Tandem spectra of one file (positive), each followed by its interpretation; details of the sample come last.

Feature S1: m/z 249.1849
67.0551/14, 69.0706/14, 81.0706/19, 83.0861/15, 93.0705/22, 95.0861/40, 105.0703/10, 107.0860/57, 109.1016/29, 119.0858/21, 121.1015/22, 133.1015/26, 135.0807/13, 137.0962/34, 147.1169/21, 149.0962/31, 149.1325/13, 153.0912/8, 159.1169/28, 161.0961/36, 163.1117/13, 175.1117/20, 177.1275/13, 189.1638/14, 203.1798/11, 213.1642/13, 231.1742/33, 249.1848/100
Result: By mass alone: 159.1169 C12H15+, 149.1325 C11H17+, 149.0962 C10H13O+, 147.1169 C11H15+, 137.0962 C9H13O+, 135.0807 C9H11O+, 133.1015 C10H13+, 121.1015 C9H13+, 119.0858 C9H11+, 109.1016 C8H13+, 107.0860 C8H11+, 105.0703 C8H9+, 95.0861 C7H11+, 93.0705 C7H9+, 83.0861 C6H11+, 81.0706 C6H9+, 69.0706 C5H9+. tR 3.4 min.

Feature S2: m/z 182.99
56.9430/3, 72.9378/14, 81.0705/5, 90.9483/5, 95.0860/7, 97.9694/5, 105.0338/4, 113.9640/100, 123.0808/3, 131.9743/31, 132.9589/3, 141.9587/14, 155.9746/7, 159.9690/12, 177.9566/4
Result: Reads as inorganic or metal-containing ion. (p = 0.80). tR 3.5 min.

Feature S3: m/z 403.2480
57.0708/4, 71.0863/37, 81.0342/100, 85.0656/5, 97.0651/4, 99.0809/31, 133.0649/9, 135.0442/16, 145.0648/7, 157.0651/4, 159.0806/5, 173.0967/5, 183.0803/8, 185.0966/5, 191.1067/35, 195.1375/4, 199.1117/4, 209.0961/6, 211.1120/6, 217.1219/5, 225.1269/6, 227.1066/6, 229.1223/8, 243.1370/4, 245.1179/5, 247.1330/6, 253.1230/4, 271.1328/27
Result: By mass alone: 145.0648 C10H9O+, 133.0649 C9H9O+, 99.0809 C6H11O+, 85.0656 C5H9O+, 81.0342 C5H5O+. tR 3.5 min.

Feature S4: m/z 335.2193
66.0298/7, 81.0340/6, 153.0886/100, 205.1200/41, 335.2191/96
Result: By mass alone: 81.0340 C5H5O+. tR 3.4 min.

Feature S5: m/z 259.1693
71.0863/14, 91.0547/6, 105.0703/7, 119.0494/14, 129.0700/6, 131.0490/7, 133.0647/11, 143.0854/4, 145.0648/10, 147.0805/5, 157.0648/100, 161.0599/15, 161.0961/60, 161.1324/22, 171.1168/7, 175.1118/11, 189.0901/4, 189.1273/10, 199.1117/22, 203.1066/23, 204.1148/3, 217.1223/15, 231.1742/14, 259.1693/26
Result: By mass alone: 157.0648 C11H9O+, 147.0805 C10H11O+, 145.0648 C10H9O+, 129.0700 C10H9+, 105.0703 C8H9+, 91.0547 C7H7+. tR 3.3 min.

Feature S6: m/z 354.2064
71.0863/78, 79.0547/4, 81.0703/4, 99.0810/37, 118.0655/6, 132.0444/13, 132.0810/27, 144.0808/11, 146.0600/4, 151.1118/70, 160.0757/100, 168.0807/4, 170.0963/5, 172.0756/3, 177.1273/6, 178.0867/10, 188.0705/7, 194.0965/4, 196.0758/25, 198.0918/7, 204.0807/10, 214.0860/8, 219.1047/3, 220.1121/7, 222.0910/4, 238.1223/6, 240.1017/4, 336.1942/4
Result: By mass alone: 160.0757 C10H10NO+, 151.1118 C10H15O+, 144.0808 C10H10N+, 132.0810 C9H10N+, 132.0444 C8H6NO+, 118.0655 C8H8N+, 99.0810 C6H11O+. tR 3.3 min.

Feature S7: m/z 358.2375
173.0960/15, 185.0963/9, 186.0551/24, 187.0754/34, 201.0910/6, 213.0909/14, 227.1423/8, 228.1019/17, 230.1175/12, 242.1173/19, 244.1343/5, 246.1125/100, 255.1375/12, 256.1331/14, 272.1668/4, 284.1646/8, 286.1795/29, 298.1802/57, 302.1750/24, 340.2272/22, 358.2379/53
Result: No confident match or formula. tR 3.5 min.

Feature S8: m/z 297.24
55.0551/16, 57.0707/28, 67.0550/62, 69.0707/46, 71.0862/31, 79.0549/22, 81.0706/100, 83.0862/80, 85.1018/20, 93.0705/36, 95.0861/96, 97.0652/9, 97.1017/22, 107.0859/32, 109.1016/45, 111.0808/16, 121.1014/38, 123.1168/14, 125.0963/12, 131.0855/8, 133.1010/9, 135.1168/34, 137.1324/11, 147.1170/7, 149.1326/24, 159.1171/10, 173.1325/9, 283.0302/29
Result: By mass alone: 97.1017 C7H13+, 97.0652 C6H9O+, 95.0861 C7H11+, 93.0705 C7H9+, 85.1018 C6H13+, 83.0862 C6H11+, 81.0706 C6H9+, 79.0549 C6H7+, 71.0862 C5H11+. tR 3.3 min.

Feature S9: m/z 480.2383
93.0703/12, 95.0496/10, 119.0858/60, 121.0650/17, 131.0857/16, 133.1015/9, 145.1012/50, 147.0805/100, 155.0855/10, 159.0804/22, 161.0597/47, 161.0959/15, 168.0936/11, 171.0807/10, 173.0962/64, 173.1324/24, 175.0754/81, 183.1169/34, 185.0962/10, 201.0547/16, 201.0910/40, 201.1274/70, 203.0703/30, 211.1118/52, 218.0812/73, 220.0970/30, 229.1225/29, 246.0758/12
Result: By mass alone: 173.0962 C12H13O+, 147.0805 C10H11O+, 145.1012 C11H13+, 133.1015 C10H13+, 131.0857 C10H11+, 121.0650 C8H9O+, 119.0858 C9H11+, 95.0496 C6H7O+, 93.0703 C7H9+. tR 3.3 min.

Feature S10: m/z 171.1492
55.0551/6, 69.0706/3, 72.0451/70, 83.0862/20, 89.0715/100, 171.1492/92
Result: By mass alone: 89.0715 C3H9N2O+, 83.0862 C6H11+, 72.0451 C3H6NO+. tR 3.3 min.

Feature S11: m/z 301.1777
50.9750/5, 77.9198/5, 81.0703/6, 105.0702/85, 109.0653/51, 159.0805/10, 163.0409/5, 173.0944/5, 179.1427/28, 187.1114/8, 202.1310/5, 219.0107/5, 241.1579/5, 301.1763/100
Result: By mass alone: 109.0653 C7H9O+, 105.0702 C8H9+, 81.0703 C6H9+. tR 3.4 min.

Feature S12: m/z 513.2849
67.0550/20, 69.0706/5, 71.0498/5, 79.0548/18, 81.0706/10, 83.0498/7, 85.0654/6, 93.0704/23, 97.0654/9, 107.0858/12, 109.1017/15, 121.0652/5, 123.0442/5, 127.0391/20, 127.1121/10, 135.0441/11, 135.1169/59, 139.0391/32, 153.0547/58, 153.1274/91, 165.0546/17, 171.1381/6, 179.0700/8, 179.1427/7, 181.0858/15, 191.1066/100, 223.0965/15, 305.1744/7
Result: By mass alone: 171.1381 C10H19O2+, 153.1274 C10H17O+, 153.0547 C8H9O3+, 139.0391 C7H7O3+, 135.1169 C10H15+, 127.1121 C8H15O+, 127.0391 C6H7O3+, 109.1017 C8H13+, 107.0858 C8H11+, 97.0654 C6H9O+, 93.0704 C7H9+, 85.0654 C5H9O+, 83.0498 C5H7O+, 81.0706 C6H9+, 79.0548 C6H7+, 69.0706 C5H9+, 67.0550 C5H7+. tR 3.4 min.

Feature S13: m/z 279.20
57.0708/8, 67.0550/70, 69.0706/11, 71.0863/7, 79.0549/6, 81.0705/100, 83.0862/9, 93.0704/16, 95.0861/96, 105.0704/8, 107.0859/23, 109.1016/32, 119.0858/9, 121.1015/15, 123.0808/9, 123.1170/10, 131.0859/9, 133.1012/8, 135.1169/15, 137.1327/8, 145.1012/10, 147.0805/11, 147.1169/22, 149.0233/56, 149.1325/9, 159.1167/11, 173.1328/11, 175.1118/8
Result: By mass alone: 79.0549 C6H7+, 69.0706 C5H9+. tR 3.5 min.

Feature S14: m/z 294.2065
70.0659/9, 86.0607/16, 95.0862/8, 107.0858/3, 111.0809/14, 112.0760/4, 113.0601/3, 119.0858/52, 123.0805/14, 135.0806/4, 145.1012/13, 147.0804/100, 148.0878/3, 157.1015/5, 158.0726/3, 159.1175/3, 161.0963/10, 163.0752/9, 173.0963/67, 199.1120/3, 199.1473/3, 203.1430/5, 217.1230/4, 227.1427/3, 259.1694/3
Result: By mass alone: 161.0963 C11H13O+, 147.0804 C10H11O+, 145.1012 C11H13+, 123.0805 C8H11O+, 119.0858 C9H11+, 111.0809 C7H11O+, 95.0862 C7H11+, 86.0607 C4H8NO+. tR 3.3 min.

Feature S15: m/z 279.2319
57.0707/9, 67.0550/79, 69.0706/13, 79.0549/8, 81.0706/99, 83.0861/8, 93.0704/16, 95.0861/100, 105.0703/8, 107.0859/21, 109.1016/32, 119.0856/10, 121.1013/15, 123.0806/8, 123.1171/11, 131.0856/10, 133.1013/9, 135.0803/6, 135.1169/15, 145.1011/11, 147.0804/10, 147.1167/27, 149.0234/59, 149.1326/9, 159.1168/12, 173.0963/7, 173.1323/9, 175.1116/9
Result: By mass alone: 149.1326 C11H17+, 135.1169 C10H15+, 133.1013 C10H13+, 123.1171 C9H15+, 123.0806 C8H11O+, 121.1013 C9H13+, 119.0856 C9H11+, 109.1016 C8H13+, 107.0859 C8H11+, 105.0703 C8H9+, 95.0861 C7H11+, 93.0704 C7H9+, 83.0861 C6H11+, 81.0706 C6H9+, 79.0549 C6H7+, 69.0706 C5H9+. tR 3.4 min.

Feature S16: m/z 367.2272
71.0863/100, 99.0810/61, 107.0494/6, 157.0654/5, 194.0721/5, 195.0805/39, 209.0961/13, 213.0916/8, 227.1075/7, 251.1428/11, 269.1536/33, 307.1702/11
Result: By mass alone: 107.0494 C7H7O+, 99.0810 C6H11O+. tR 3.3 min.

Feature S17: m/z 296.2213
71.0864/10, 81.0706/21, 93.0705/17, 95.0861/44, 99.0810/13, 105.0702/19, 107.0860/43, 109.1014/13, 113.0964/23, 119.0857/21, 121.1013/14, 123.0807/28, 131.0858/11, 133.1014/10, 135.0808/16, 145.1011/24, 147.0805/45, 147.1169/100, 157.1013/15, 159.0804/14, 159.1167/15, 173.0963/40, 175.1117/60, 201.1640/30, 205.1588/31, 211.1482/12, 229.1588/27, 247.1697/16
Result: By mass alone: 147.1169 C11H15+, 135.0808 C9H11O+, 133.1014 C10H13+, 123.0807 C8H11O+, 121.1013 C9H13+, 119.0857 C9H11+, 113.0964 C7H13O+, 109.1014 C8H13+, 107.0860 C8H11+, 105.0702 C8H9+, 99.0810 C6H11O+, 95.0861 C7H11+, 93.0705 C7H9+, 81.0706 C6H9+. tR 3.4 min.

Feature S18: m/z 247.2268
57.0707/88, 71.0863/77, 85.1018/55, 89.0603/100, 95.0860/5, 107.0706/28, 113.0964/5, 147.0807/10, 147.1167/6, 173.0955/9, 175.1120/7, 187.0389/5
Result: By mass alone: 107.0706 C4H11O3+, 89.0603 C4H9O2+, 85.1018 C6H13+, 71.0863 C5H11+. tR 3.5 min.

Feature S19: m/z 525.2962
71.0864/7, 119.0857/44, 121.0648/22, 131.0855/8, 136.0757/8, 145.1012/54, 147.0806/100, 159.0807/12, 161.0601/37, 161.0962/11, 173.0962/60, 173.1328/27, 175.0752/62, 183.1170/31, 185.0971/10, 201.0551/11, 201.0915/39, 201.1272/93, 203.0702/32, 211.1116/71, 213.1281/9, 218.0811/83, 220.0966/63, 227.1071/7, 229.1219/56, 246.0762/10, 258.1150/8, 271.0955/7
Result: By mass alone: 173.1328 C13H17+, 173.0962 C12H13O+, 161.0962 C11H13O+, 159.0807 C11H11O+, 147.0806 C10H11O+, 145.1012 C11H13+, 136.0757 C8H10NO+, 131.0855 C10H11+, 121.0648 C8H9O+, 119.0857 C9H11+. tR 3.3 min.

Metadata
Species: Penicillium sp.
MS platform: Q-Exactive Plus
Preparation in this study: Q-Exactive Plus, data-dependent MS2, positive mode.
Run details: medium: potato dextrose broth, SPE-depleted; method: Q-Exactive Plus, ddMS2, positive mode
Data set: Penicillium sp SPE DepletedMedia
Keywords: Penicillium
